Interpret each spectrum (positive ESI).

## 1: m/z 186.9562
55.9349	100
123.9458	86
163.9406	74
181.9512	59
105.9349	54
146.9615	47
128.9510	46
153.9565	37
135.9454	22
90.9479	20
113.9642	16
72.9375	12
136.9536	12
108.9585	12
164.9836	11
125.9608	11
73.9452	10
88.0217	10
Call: Reads as inorganic or metal-containing ion. (p = 0.80). Observed at 0.1 min.

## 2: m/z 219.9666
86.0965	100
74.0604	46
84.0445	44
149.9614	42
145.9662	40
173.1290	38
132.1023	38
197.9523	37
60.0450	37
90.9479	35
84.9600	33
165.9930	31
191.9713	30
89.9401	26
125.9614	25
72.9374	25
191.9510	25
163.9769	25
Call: Neutral losses: CO to 191.9713, C2H2O3 to 145.9662. No formula scored well. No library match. Observed at 0.4 min.

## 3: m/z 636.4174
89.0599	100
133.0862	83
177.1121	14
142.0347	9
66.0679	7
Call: Ion C28H62NO14+, likely [M+NH4]+ of C28H58O14; structure open. Likely class: Organooxygen compounds. This scan alone may not settle the call. (p = 0.85). Observed at 3.1 min.
Peak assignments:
89.0599 C4H9O2+
133.0862 C6H13O3+
177.1121 C8H17O4+
Possible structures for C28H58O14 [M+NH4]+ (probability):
CCOCCOCCOCCOCCOCCOCCOCCOCCOCCOCCOCCOCCOCCO: 16%
OCCOCCOCCOCCOCCOCCOCCCCOCCOCCOCCOCCOCCOCCO (in silico): 11%
none of these: 73%

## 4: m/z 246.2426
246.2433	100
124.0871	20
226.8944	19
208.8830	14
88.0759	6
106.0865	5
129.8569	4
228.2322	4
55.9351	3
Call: Best ion formula, uncertain: C14H32NO2+. Observed at 4.1 min.

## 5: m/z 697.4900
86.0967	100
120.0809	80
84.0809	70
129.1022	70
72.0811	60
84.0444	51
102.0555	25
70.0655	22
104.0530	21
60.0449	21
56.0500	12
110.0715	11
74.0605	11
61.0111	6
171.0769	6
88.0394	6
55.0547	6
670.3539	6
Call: Fragments with one fitting formula: 120.0809 C8H10N+, 102.0555 C4H8NO2+, 88.0394 C3H6NO2+, 86.0967 C5H12N+, 84.0809 C5H10N+, 84.0444 C4H6NO+, 74.0605 C3H8NO+, 72.0811 C4H10N+, 70.0655 C4H8N+, 60.0449 C2H6NO+, 56.0500 C3H6N+, 55.0547 C4H7+. No formula scored well. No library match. Observed at 4.5 min.

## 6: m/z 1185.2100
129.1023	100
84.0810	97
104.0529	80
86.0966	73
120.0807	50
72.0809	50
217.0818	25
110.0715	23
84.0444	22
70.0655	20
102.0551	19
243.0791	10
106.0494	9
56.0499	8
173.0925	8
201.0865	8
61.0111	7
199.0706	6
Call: Fragments with one fitting formula: 173.0925 C7H13N2O3+, 120.0807 C8H10N+, 106.0494 C3H8NO3+, 102.0551 C4H8NO2+, 86.0966 C5H12N+, 84.0810 C5H10N+, 84.0444 C4H6NO+, 72.0809 C4H10N+, 70.0655 C4H8N+, 56.0499 C3H6N+. No formula scored well. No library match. Observed at 4.8 min.

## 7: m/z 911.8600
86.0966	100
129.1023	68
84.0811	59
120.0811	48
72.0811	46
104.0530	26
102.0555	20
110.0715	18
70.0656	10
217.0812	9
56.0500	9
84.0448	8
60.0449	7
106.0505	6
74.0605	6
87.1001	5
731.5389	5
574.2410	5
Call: Fragments with one fitting formula: 120.0811 C8H10N+, 110.0715 C5H8N3+, 106.0505 C3H8NO3+, 102.0555 C4H8NO2+, 86.0966 C5H12N+, 84.0811 C5H10N+, 84.0448 C4H6NO+, 74.0605 C3H8NO+, 72.0811 C4H10N+, 70.0656 C4H8N+, 60.0449 C2H6NO+, 56.0500 C3H6N+. No formula scored well. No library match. Observed at 5.3 min.

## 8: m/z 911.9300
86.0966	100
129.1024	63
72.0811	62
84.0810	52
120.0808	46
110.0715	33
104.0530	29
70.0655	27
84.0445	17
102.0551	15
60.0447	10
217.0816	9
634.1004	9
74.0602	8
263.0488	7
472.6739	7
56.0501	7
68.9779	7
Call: Fragments with one fitting formula: 129.1024 C6H13N2O+, 120.0808 C8H10N+, 102.0551 C4H8NO2+, 86.0966 C5H12N+, 84.0810 C5H10N+, 84.0445 C4H6NO+, 74.0602 C3H8NO+, 72.0811 C4H10N+, 70.0655 C4H8N+, 60.0447 C2H6NO+, 56.0501 C3H6N+. No formula scored well. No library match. Observed at 5.5 min.

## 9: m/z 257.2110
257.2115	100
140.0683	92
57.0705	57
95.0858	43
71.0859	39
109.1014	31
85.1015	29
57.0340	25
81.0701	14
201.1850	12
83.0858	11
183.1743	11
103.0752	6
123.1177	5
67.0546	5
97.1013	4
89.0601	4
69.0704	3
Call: Probably MG 12:0, C15H30O4, as [M+H-H2O]+. (p = 0.70). Observed at 6.1 min.
Peak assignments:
57.0340 C3H5O+
57.0705 C4H9+
67.0546 C5H7+
71.0859 C5H11+
81.0701 C6H9+
83.0858 C6H11+
85.1015 C6H13+
95.0858 C7H11+
97.1013 C7H13+
103.0752 C5H11O2+
109.1014 C8H13+
123.1177 C9H15+
183.1743 C12H23O+ (loss of C3H6O2)
201.1850 C12H25O2+ (loss of C3H4O)
257.2115 precursor

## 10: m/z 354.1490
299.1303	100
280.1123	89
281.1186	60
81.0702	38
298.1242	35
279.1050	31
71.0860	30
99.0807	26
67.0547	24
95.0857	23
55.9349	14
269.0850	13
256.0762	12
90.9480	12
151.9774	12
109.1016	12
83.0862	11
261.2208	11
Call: Likely iron adduct ion: FeC18H29NONa+. (p = 0.50). Observed at 6.3 min.

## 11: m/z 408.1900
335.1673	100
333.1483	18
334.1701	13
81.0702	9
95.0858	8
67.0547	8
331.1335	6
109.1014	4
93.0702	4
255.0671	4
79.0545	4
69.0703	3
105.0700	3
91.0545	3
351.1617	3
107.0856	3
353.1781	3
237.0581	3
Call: Fragments with one fitting formula: 95.0858 C7H11+, 81.0702 C6H9+, 67.0547 C5H7+. No formula scored well. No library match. Observed at 7.4 min.

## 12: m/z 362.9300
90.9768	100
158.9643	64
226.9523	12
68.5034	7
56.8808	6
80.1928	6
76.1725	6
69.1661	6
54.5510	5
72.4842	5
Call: Likely salt cluster ion: C2H9O10SNa6+. (p = 0.97). Observed at 10.9 min.

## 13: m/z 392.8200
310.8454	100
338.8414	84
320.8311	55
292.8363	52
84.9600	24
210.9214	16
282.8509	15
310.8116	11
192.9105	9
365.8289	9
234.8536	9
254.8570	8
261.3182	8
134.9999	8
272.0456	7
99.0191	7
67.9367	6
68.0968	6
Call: Reads as inorganic or metal-containing ion. (p = 0.80). Observed at 12.0 min.

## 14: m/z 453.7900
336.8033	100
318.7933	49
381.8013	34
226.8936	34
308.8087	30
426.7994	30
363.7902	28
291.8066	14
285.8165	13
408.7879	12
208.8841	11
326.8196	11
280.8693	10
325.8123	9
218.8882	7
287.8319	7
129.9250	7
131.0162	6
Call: Reads as inorganic or metal-containing ion. (p = 0.80). Observed at 12.1 min.

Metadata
Sample origin: Mus musculus
Instrument: Q Exactive
Extract: methanol-water (1:1)
Method: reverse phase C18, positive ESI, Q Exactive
Data set: ABX 3D Mouse Plates 1-16
Repository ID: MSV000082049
